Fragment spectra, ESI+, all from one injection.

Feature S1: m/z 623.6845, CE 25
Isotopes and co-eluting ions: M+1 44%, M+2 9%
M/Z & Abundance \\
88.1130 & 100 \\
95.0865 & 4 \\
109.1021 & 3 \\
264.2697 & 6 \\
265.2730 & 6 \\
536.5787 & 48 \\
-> Ranked ion formulas (unconfirmed): C41H87N2O+ 0.73. The first would be C41H86N2O as [M+H]+. Under C41H87N2O+: fragment formulas: 536.5787 C36H74NO+, 264.2697 C18H34N+, 88.1130 C5H14N+. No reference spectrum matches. RT = 863 s

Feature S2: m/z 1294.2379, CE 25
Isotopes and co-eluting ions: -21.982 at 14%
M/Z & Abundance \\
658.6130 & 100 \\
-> Ion formula C82H162N2NaO6+; adduct and structure open. This ion alone may not settle the call. Much of the strong signal is not assigned to this ion. RT = 863 s

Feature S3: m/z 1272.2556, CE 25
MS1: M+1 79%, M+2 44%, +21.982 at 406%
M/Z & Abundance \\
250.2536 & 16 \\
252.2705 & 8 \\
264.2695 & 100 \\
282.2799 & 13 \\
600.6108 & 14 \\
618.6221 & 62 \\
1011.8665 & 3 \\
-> Best ion formula, uncertain: C82H163N2O6+. This ion alone may not settle the call. RT = 865 s

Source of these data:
Acquired on: Thermo Q Exactive Plus Orbitrap
Method: positive mode, reversed phase C18
Run type: pooled QC
This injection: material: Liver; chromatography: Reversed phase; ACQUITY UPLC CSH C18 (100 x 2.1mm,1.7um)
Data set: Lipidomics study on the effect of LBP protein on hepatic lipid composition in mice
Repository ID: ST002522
